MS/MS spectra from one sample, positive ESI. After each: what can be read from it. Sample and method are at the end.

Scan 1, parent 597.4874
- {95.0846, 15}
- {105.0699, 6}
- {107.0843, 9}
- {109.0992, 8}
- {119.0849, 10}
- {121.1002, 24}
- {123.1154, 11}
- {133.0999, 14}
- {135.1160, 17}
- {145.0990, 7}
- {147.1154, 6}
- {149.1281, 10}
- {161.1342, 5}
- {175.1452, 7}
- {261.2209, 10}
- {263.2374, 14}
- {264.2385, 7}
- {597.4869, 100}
Ion C39H65O4+, likely [M+H-H2O]+ of C39H66O5; structure open. Likely class: Glycerolipids. RT 10.7 min.
Fragment ions: 95.0846 = C7H11+; 105.0699 = C8H9+; 107.0843 = C8H11+; 119.0849 = C9H11+; 121.1002 = C9H13+; 123.1154 = C9H15+; 133.0999 = C10H13+; 135.1160 = C10H15+; 147.1154 = C11H15+; 261.2209 = C18H29O+; 597.4869 = precursor

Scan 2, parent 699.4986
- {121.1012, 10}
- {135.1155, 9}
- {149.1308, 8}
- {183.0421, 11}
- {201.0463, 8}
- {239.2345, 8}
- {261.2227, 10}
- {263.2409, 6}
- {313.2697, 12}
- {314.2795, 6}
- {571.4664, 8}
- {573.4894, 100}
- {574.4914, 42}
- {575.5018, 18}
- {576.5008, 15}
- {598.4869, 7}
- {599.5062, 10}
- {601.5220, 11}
Ion formula C39H72O8P+; adduct and structure open. RT 11.1 min.

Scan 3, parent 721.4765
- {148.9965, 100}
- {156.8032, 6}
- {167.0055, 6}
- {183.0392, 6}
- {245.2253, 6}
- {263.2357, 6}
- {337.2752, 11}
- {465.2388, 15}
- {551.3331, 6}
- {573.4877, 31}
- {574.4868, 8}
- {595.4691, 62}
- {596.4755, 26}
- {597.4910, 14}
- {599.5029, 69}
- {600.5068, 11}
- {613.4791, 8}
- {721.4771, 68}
Ion C39H71NaO8P+, likely [M+Na]+ of C39H71O8P; structure open. RT 11.5 min.
Fragment ions: 148.9965 = C2H7NaO4P+; 245.2253 = C18H29+; 263.2357 = C18H31O+; 573.4877 = C37H65O4+ (loss of C2H6NaO4P); 721.4771 = precursor
Structure candidates for C39H71O8P [M+Na]+, most likely first: CCC=CCC=CCC=CCCCCCCCC(=O)OC(COC(=O)CCCCCCCCCCCCCCC)COP(=O)(O)OCC 0.30; CCCCCC=CCCCCCCCC(=O)OCC(COP(=O)(O)OCC)OC(=O)CCCCCCCC=CCC=CCCCCCC 0.05; CCC=CCC=CCC=CCCCCCCCCCC(=O)OC(COC(=O)CCCCCCCCCCCCC)COP(=O)(O)OCC 0.04; something else 0.61

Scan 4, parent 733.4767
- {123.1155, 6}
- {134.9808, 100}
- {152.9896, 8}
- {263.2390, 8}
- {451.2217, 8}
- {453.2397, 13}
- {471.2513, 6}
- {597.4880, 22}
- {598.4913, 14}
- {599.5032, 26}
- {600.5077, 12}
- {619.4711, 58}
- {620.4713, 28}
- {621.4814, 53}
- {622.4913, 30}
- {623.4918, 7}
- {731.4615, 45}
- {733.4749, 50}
Ion C40H71NaO8P+, likely [M+Na]+ of C40H71O8P; structure open. Likely class: Glycerophospholipids. RT 11.5 min.
Fragment ions: 123.1155 = C9H15+; 134.9808 = CH5NaO4P+; 453.2397 = C24H38O6P+; 597.4880 = C39H65O4+ (loss of CH6NaO4P); 599.5032 = C39H67O4+ (loss of CH4NaO4P); 733.4749 = precursor
Structure candidates for C40H71O8P [M+Na]+, most likely first: CCCCCC=CCC=CCCCCCCCC(=O)OCC(COP(=O)(O)OC)OC(=O)CCCCCCCC=CCC=CCCCCC 0.30; CCC=CCC=CCC=CCCCCCCCCCC(=O)OC(COC(=O)CCCCCCCC=CCCCCCC)COP(=O)(O)OC 0.20; CCC=CCC=CCC=CCC=CCCCCCCCCC(=O)OC(COC(=O)CCCCCCCCCCCCC)COP(=O)(O)OC 0.07; CCCCC=CCC=CCCCCCCCC(=O)OCC(COP(=O)(O)OC)OC(=O)CCCCCCCC=CCC=CCCCCCC 0.05; something else 0.38

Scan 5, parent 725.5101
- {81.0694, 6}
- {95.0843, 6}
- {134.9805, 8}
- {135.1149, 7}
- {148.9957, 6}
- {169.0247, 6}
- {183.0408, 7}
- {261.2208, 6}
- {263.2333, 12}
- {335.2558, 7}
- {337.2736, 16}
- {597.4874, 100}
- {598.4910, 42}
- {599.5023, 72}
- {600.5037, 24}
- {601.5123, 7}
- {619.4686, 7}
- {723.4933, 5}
Ion C41H74O8P+, likely [M+H]+ of C41H73O8P; structure open. RT 10.7 min.
Fragment ions: 81.0694 = C6H9+; 95.0843 = C7H11+; 169.0247 = C4H10O5P+; 183.0408 = C5H12O5P+; 261.2208 = C18H29O+; 335.2558 = C21H35O3+; 337.2736 = C21H37O3+; 597.4874 = C39H65O4+ (loss of C2H9O4P); 599.5023 = C39H67O4+ (loss of C2H7O4P)
Structure candidates for C41H73O8P [M+H]+, most likely first: CCCCCC=CCC=CCCCCCCCC(=O)OCC(COP(=O)(O)OCC)OC(=O)CCCCCCCC=CCC=CCCCCC 0.30; CCC=CCC=CCC=CCCCCCCCCCC(=O)OC(COC(=O)CCCCCCCC=CCCCCCC)COP(=O)(O)OCC 0.09; something else 0.61

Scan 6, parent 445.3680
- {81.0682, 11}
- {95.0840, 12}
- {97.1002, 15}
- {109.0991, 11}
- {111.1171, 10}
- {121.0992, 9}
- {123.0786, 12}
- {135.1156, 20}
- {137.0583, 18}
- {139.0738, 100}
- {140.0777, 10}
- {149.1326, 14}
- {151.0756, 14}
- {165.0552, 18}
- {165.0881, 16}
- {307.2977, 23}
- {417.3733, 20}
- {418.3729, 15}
Precursor loses CO to 417.3733. Tentative formulas, best first: C29H49O3+ 0.89. Assuming C29H49O3+: peaks explained: 307.2977 C21H39O+, 149.1326 C11H17+, 139.0738 C8H11O2+, 137.0583 C8H9O2+, 135.1156 C10H15+, 111.1171 C8H15+, 97.1002 C7H13+. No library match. RT 10.4 min.

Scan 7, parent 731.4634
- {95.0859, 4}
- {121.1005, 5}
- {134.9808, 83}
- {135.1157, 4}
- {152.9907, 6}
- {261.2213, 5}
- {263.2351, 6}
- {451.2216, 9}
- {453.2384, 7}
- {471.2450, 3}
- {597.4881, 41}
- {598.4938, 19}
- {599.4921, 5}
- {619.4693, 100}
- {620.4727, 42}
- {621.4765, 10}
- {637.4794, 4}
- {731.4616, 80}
Ion C40H69NaO8P+, likely [M+Na]+ of C40H69O8P; structure open. Likely class: Glycerophospholipids. RT 10.6 min.
Fragment ions: 121.1005 = C9H13+; 134.9808 = CH5NaO4P+; 152.9907 = CH7NaO5P+; 261.2213 = C18H29O+; 263.2351 = C18H31O+; 453.2384 = C24H38O6P+; 597.4881 = C39H65O4+ (loss of CH4NaO4P); 731.4616 = precursor
Structure candidates for C40H69O8P [M+Na]+, most likely first: CCC=CCC=CCC=CCCCCCCCC(=O)OC(COC(=O)CCCCCCCC=CCC=CCCCCC)COP(=O)(O)OC 0.30; CCC=CCC=CCC=CCCCCCCCCCC(=O)OC(COC(=O)CCCCCCCC=CCC=CCCC)COP(=O)(O)OC 0.07; something else 0.63

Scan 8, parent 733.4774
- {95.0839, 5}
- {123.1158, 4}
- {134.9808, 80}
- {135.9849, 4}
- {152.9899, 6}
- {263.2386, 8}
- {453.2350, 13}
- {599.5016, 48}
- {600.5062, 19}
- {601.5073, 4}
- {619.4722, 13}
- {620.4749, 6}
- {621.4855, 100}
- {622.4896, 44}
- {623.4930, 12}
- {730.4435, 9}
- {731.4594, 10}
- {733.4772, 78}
Tentative composition C40H71NaO8P+. Likely class: Glycerophospholipids. RT 12.9 min.
Fragment ions: 123.1158 = C9H15+; 134.9808 = CH5NaO4P+; 453.2350 = C22H39NaO6P+; 599.5016 = C39H67O4+ (loss of CH4NaO4P); 733.4772 = precursor

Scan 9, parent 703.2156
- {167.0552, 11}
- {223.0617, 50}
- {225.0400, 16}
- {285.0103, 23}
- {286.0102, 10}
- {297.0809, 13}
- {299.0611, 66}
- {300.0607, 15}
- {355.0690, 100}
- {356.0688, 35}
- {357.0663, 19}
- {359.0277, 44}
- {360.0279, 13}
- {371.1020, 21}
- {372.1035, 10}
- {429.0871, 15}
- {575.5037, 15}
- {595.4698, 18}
Reads as siloxane background ion. RT 10.0 min.

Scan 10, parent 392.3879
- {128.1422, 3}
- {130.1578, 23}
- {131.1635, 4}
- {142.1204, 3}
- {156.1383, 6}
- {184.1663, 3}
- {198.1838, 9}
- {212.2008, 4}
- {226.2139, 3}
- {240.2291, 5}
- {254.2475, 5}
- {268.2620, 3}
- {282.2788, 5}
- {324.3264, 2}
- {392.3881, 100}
[M+H]+ of C26H49NO; a weak lead is N-octyloctadeca-9,12-dienamide, CCCCCC=CCC=CCCCCCCCC(=O)NCCCCCCCC or something close to it. Likely class: Fatty Acyls. RT 10.3 min.
Fragment ions: 128.1422 = C8H18N+; 130.1578 = C8H20N+; 156.1383 = C9H18NO+; 198.1838 = C12H24NO+ (loss of C14H26); 212.2008 = C13H26NO+ (loss of C13H24); 254.2475 = C16H32NO+ (loss of C10H18); 268.2620 = C17H34NO+ (loss of C9H16); 282.2788 = C18H36NO+ (loss of C8H14); 392.3881 = precursor
Structure candidates, most likely first: N-octyloctadeca-9,12-dienamide, CCCCCC=CCC=CCCCCCCCC(=O)NCCCCCCCC as [M+H]+ 0.32; N,N-dibutyloctadeca-9,12-dienamide, CCCCCC=CCC=CCCCCCCCC(=O)N(CCCC)CCCC as [M+H]+ 0.20; N,N-dibutyl-12-hydroxyoctadec-9-enamide, CCCCCCC(O)CC=CCCCCCCCC(=O)N(CCCC)CCCC as [M+H-H2O]+ 0.07; something else 0.41

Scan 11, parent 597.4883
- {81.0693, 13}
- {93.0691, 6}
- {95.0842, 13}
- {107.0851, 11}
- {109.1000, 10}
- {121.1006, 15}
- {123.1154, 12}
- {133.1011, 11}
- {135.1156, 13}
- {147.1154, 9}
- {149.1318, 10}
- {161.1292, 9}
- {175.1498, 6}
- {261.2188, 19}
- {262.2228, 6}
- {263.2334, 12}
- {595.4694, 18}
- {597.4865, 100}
Ion C39H65O4+, likely [M+H-H2O]+ of C39H66O5; structure open. Likely class: Glycerolipids. RT 10.1 min.
Fragment ions: 81.0693 = C6H9+; 93.0691 = C7H9+; 95.0842 = C7H11+; 107.0851 = C8H11+; 109.1000 = C8H13+; 121.1006 = C9H13+; 123.1154 = C9H15+; 133.1011 = C10H13+; 135.1156 = C10H15+; 147.1154 = C11H15+; 149.1318 = C11H17+; 261.2188 = C18H29O+; 597.4865 = precursor

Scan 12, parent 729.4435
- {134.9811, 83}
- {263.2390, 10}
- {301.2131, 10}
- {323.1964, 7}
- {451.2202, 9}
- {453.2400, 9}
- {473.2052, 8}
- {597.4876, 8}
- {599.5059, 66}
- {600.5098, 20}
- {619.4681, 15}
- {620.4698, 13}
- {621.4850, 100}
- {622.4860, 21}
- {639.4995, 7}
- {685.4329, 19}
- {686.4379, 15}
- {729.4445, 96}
Precursor loses HNCO to 686.4379. No confident formula. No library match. RT 13.0 min.

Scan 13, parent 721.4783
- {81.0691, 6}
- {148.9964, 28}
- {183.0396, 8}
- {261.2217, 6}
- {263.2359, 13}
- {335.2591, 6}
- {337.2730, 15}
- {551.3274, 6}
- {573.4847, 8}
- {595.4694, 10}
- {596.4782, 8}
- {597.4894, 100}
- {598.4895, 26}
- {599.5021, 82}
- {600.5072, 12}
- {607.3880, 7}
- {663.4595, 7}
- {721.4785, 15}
Tentative composition C39H71NaO8P+. RT 10.9 min.

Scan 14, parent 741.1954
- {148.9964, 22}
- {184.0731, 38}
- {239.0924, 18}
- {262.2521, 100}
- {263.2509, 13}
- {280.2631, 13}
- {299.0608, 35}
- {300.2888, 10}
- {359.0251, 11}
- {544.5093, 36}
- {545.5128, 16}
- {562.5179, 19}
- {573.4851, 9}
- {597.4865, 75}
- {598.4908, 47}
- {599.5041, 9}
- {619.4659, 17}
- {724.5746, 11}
Reads as siloxane background ion. This scan alone may not settle the call. RT 10.5 min.

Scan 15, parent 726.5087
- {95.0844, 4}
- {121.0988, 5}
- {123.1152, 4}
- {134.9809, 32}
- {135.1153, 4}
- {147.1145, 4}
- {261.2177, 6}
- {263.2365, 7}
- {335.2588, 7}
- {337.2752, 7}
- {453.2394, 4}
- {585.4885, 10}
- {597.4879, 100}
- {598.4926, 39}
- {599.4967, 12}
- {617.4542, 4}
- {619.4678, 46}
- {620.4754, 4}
Ion C40H73NO8P+, likely [M+H]+ of C40H72NO8P; structure open. RT 10.5 min.
Fragment ions: 263.2365 = C18H31O+; 597.4879 = C39H65O4+ (loss of CH8NO4P); 619.4678 = C34H68O7P+ (loss of C6H5NO)

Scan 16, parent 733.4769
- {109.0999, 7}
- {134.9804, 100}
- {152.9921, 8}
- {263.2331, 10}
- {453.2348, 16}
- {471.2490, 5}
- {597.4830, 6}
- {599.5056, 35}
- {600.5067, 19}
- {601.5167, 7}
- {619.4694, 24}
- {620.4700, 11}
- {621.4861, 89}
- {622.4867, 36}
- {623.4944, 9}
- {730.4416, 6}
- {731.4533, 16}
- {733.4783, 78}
Ion C40H71NaO8P+, likely [M+Na]+ of C40H71O8P; structure open. Likely class: Glycerophospholipids. RT 12.3 min.
Fragment ions: 109.0999 = C8H13+; 134.9804 = CH5NaO4P+; 152.9921 = CH7NaO5P+; 263.2331 = C16H32NaO+; 453.2348 = C22H39NaO6P+; 471.2490 = C24H40O7P+; 623.4944 = C39H68NaO4+ (loss of CH3O4P); 733.4783 = precursor
Structure candidates for C40H71O8P [M+Na]+, most likely first: CCCCCC=CCC=CCCCCCCCC(=O)OCC(COP(=O)(O)OC)OC(=O)CCCCCCCC=CCC=CCCCCC 0.30; CCC=CCC=CCC=CCCCCCCCCCC(=O)OC(COC(=O)CCCCCCCC=CCCCCCC)COP(=O)(O)OC 0.20; CCC=CCC=CCC=CCC=CCCCCCCCCC(=O)OC(COC(=O)CCCCCCCCCCCCC)COP(=O)(O)OC 0.07; CCCCC=CCC=CCCCCCCCC(=O)OCC(COP(=O)(O)OC)OC(=O)CCCCCCCC=CCC=CCCCCCC 0.05; something else 0.38

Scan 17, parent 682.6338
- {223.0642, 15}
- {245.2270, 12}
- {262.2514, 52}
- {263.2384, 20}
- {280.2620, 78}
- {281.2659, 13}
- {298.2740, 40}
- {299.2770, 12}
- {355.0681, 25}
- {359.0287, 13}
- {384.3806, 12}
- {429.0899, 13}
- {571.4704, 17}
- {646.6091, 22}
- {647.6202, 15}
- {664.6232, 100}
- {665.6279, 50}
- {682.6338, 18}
Ion C42H84NO5+, likely [M+H]+ of C42H83NO5; structure open. Likely class: Sphingolipids. RT 10.0 min.
Fragment ions: 262.2514 = C18H32N+; 280.2620 = C18H34NO+; 298.2740 = C18H36NO2+; 384.3806 = C24H50NO2+; 646.6091 = C42H80NO3+ (loss of 2 H2O); 664.6232 = C42H82NO4+ (loss of H2O); 682.6338 = precursor

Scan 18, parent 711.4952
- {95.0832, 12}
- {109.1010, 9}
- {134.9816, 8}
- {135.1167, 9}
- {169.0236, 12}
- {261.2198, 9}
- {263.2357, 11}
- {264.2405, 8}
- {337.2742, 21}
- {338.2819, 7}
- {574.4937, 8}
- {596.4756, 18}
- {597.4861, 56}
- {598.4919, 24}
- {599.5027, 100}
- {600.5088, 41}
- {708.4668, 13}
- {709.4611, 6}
[M+H]+ of C40H71O8P; a weak lead is CCCCCC=CCC=CCCCCCCCC(=O)OCC(COP(=O)(O)OC)OC(=O)CCCCCCCC=CCC=CCCCCC or something close to it. Likely class: Glycerophospholipids. RT 11.6 min.
Fragment ions: 109.1010 = C8H13+; 135.1167 = C10H15+; 261.2198 = C18H29O+; 263.2357 = C18H31O+; 597.4861 = C39H65O4+ (loss of CH7O4P); 599.5027 = C39H67O4+ (loss of CH5O4P)
Structure candidates for C40H71O8P [M+H]+, most likely first: CCCCCC=CCC=CCCCCCCCC(=O)OCC(COP(=O)(O)OC)OC(=O)CCCCCCCC=CCC=CCCCCC 0.58; CCC=CCC=CCC=CCCCCCCCCCC(=O)OC(COC(=O)CCCCCCCC=CCCCCCC)COP(=O)(O)OC 0.08; something else 0.34

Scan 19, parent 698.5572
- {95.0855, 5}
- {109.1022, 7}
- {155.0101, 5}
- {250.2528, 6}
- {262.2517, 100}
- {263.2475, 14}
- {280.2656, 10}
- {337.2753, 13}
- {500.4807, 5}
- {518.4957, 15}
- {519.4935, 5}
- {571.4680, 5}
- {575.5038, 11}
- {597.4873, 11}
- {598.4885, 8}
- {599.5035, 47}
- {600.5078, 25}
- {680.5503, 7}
Tentatively the lipid HexCer 34:2;O2 (C40H75NO8, [M+H]+). RT 10.2 min.
Fragment ions: 95.0855 = C7H11+; 250.2528 = C17H32N+; 262.2517 = C18H32N+; 337.2753 = C24H35N+•; 500.4807 = C34H62NO+ (loss of C6H14O7); 571.4680 = C37H63O4+ (loss of C3H13NO4); 575.5038 = C37H67O4+ (loss of C3H9NO4); 597.4873 = C39H65O4+ (loss of CH11NO4); 599.5035 = C39H67O4+ (loss of CH9NO4); 600.5078 = C39H68O4+•

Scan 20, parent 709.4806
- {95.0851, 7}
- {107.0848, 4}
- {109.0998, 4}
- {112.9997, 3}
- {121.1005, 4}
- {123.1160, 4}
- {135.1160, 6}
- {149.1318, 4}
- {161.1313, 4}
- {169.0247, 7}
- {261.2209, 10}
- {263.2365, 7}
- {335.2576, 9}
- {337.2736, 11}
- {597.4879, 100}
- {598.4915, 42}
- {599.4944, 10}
Ion C40H70O8P+, likely [M+H]+ of C40H69O8P; structure open. RT 10.6 min.
Fragment ions: 95.0851 = C7H11+; 109.0998 = C8H13+; 121.1005 = C9H13+; 123.1160 = C9H15+; 135.1160 = C10H15+; 169.0247 = C4H10O5P+; 261.2209 = C18H29O+; 263.2365 = C18H31O+; 335.2576 = C21H35O3+; 337.2736 = C21H37O3+; 597.4879 = C39H65O4+ (loss of CH5O4P)
Structure candidates for C40H69O8P [M+H]+, most likely first: CCC=CCC=CCC=CCCCCCCCC(=O)OC(COC(=O)CCCCCCCC=CCC=CCCCCC)COP(=O)(O)OC 0.19; something else 0.81

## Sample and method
Source given for the study: food metagenome
MS platform: maXis
Method: C18 reverse phase UHPLC, maXis Impact HD, ESI positive, LC-MS/MS
Extract: ethanol-water (19:1)
Food source: plant
Material: Red garlic Nubia
Dataset: GFOP - Food - Italy - Italy plate1
